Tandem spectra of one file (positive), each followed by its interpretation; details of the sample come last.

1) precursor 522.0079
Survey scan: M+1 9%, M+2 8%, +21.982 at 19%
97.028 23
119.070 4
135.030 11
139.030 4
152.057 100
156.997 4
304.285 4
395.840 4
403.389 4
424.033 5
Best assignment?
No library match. Formula: undetermined. Small ions: 135.030 C5H3N4O+, 97.028 C5H5O2+. Eluted at 10.6 min. Energy setting: 40.

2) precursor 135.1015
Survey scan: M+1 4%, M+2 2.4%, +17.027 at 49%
69.031 11
73.065 100 C4H9O+ (C2H6O2 lost)
89.060 23 C4H9O2+ (C2H6O lost)
93.070 15
95.049 21
107.049 40
107.086 13
124.057 13
Identity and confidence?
[M+H]+ of C6H14O3; a weak lead is 2-(2-Ethoxyethoxy)ethanol, CCOCCOCCO or something close to it. Likely class: Organooxygen compounds. Eluted at 10.6 min. Energy setting: 40.
Candidates for C6H14O3 [M+H]+, with the chance of each: 2-(2-Ethoxyethoxy)ethanol, CCOCCOCCO 0.45; none of these 0.55

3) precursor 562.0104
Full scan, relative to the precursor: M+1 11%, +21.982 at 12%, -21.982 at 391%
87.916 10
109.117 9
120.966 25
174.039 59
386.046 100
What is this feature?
Best ion formula, uncertain: C11H20N5NaO14P3+. This ion alone may not settle the call. Eluted at 10.6 min. Energy setting: 40.

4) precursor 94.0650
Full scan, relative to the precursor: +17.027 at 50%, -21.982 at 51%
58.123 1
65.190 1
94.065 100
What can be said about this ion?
Best ion formula, uncertain: C6H8N+. This ion alone may not settle the call. Eluted at 10.6 min. Energy setting: 40.

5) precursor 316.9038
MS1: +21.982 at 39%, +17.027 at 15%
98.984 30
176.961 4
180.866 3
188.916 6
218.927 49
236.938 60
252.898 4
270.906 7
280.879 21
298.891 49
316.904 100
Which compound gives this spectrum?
Likely inorganic or metal-containing ion. Eluted at 10.7 min. Energy setting: 40.

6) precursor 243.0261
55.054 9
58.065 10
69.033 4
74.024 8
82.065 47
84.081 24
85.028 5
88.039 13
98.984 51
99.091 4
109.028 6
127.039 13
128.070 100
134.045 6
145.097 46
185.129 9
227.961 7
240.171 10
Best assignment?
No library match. Formula: undetermined. Small ions: 109.028 C6H5O2+, 88.039 C3H6NO2+, 85.028 C4H5O2+, 82.065 C5H8N+, 74.024 C2H4NO2+, 55.054 C4H7+. The spectrum may be mixed. Eluted at 10.7 min. Energy setting: 40.

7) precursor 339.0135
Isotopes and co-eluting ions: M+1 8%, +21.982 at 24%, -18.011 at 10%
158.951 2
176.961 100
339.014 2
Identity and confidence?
Likely inorganic or metal-containing ion. Eluted at 10.7 min. Energy setting: 40.

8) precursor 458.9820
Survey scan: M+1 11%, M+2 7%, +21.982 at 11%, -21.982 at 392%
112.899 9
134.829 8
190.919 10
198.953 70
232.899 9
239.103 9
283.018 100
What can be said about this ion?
Likely inorganic or metal-containing ion. Eluted at 10.7 min. Energy setting: 40.

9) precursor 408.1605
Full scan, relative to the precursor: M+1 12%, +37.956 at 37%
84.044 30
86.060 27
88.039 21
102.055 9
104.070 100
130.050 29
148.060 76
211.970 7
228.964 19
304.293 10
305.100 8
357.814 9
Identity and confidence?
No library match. Candidate ion formulas, none certain: C15H26N3O10+ 0.65; C24H23FNO4+ 0.28. If right, neutral C15H25N3O10, [M+H]+. If C15H26N3O10+: peaks explained: 148.060 C5H10NO4+, 130.050 C5H8NO3+, 104.070 C4H10NO2+, 102.055 C4H8NO2+, 88.039 C3H6NO2+, 86.060 C4H8NO+, 84.044 C4H6NO+. Eluted at 10.7 min. Energy setting: 40.

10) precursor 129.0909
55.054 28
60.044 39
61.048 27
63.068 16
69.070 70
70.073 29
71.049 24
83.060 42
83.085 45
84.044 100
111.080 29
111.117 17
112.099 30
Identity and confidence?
Likely formula C7H12O2 ([M+H]+, ion C7H13O2+). The spectrum may be mixed. Eluted at 10.7 min. Energy setting: 40.

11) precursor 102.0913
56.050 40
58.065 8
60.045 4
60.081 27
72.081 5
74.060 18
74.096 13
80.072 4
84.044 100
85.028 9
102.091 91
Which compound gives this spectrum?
Best ion formula, uncertain: C5H12NO+. The spectrum may be mixed. Eluted at 10.7 min. Energy setting: 40.

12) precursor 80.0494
53.039 2 C4H5+ (HCN lost)
60.052 1
80.049 100 C5H6N+ (precursor)
Annotation?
Composition C5H6N+; not identified further. Possibly formed in the source. Eluted at 10.7 min. Energy setting: 40.

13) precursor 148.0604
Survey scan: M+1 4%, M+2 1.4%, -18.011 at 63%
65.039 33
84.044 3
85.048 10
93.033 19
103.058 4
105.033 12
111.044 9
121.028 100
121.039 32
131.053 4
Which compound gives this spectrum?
Composition C5H10NO4+; not identified further. Much of the strong signal is not assigned to this ion. Eluted at 10.7 min. Energy setting: 40.

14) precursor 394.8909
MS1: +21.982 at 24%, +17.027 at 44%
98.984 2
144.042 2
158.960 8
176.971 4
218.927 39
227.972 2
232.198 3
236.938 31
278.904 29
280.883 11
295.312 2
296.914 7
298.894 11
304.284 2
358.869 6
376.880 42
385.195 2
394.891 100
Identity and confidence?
Likely inorganic or metal-containing ion. Eluted at 10.8 min. Energy setting: 40.

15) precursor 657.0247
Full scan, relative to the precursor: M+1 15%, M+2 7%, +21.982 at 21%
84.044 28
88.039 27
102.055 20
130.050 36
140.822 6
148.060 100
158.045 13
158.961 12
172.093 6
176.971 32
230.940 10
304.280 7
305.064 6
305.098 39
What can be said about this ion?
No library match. Formula: undetermined. Small ions: 148.060 C5H10NO4+, 130.050 C5H8NO3+, 102.055 C4H8NO2+, 88.039 C3H6NO2+, 84.044 C4H6NO+. Possible markers: 84.044 (glutamate or glutamine fragment). Eluted at 10.8 min. Energy setting: 40.

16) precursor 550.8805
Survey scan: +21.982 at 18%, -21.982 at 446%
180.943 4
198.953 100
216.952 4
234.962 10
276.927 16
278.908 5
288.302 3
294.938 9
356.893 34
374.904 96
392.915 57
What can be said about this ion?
Likely inorganic or metal-containing ion. Eluted at 10.8 min. Energy setting: 40.

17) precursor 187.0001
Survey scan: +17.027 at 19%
61.029 2
89.023 2
98.984 100 H4O4P+ (C3H4O3 lost)
140.995 58 C2H6O5P+ (CH2O2 lost)
187.000 4 C3H8O7P+ (precursor)
Annotation?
Likely 3-phosphoglyceric acid, O=C(O)C(O)COP(=O)(O)O (C3H7O7P, [M+H]+). Likely class: Organooxygen compounds. Eluted at 10.8 min. Energy setting: 40.
Candidates for C3H7O7P [M+H]+, with the chance of each: 3-phosphoglyceric acid, O=C(O)C(O)COP(=O)(O)O 0.72; 2-phosphoglyceric acid, O=C(O)C(CO)OP(=O)(O)O 0.07; none of these 0.21

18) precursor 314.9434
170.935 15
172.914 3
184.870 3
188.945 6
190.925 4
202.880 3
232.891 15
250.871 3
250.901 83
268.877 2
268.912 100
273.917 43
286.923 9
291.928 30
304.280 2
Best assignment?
Likely inorganic or metal-containing ion. Eluted at 10.8 min. Energy setting: 40.

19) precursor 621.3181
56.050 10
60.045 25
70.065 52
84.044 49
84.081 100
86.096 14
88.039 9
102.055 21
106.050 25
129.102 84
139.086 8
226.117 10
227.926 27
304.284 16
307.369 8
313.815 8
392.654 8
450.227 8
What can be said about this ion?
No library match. Formula: undetermined. Small ions: 129.102 C6H13N2O+, 106.050 C3H8NO3+, 102.055 C4H8NO2+, 88.039 C3H6NO2+, 86.096 C5H12N+, 84.081 C5H10N+, 84.044 C4H6NO+, 70.065 C4H8N+, 60.045 C2H6NO+, 56.050 C3H6N+. Possible markers: 84.081 (lysine or pipecolate immonium), 84.044 (glutamate or glutamine fragment), 70.065 (proline immonium). Eluted at 10.9 min. Energy setting: 40.

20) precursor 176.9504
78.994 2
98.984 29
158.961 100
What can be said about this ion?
Likely inorganic or metal-containing ion. The spectrum may be mixed. Eluted at 10.9 min. Energy setting: 40.

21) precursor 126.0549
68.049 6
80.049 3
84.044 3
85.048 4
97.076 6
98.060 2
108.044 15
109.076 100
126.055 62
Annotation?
Likely formula C6H7NO2 ([M+H]+, ion C6H8NO2+). The spectrum may be mixed. Eluted at 10.9 min. Energy setting: 40.

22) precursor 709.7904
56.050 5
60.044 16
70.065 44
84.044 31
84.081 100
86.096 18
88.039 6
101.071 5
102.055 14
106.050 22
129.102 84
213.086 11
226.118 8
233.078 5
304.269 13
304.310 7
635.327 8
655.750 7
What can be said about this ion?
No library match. Formula: undetermined. Small ions: 129.102 C6H13N2O+, 106.050 C3H8NO3+, 102.055 C4H8NO2+, 88.039 C3H6NO2+, 86.096 C5H12N+, 84.081 C5H10N+, 84.044 C4H6NO+, 70.065 C4H8N+, 60.044 C2H6NO+, 56.050 C3H6N+. Possible markers: 86.096 (leucine or isoleucine immonium), 84.081 (lysine or pipecolate immonium), 84.044 (glutamate or glutamine fragment). The spectrum may be mixed. Eluted at 10.9 min. Energy setting: 40.

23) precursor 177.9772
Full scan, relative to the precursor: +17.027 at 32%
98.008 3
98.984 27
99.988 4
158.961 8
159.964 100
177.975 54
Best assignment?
Likely inorganic or metal-containing ion. Eluted at 10.9 min. Energy setting: 40.

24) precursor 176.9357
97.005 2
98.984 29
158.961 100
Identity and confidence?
Likely inorganic or metal-containing ion. The spectrum may be mixed. Eluted at 11.0 min. Energy setting: 40.

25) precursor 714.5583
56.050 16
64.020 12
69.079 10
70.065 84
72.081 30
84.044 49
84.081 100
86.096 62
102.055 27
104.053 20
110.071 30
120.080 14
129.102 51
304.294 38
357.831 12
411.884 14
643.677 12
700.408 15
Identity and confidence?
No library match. Formula: undetermined. Small ions: 129.102 C6H13N2O+, 120.080 C8H10N+, 110.071 C5H8N3+, 102.055 C4H8NO2+, 86.096 C5H12N+, 84.081 C5H10N+, 84.044 C4H6NO+, 72.081 C4H10N+, 70.065 C4H8N+, 56.050 C3H6N+. Possible markers: 110.071 (histidine immonium), 86.096 (leucine or isoleucine immonium), 84.081 (lysine or pipecolate immonium). The spectrum may be mixed. Eluted at 11.0 min. Energy setting: 40.

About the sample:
MS platform: Thermo Q Exactive HF-X Orbitrap
Study design: Untargeted metabolomics of mouse cortex and hippocampus compares normal daily sleep, rebound sleep after gentle sleep deprivation, and sickness sleep after LPS injection. All samples were collected at the same time of day to remove circadian effects.
Run type: pooled QC
Method: data-dependent MS/MS, positive mode
Sample: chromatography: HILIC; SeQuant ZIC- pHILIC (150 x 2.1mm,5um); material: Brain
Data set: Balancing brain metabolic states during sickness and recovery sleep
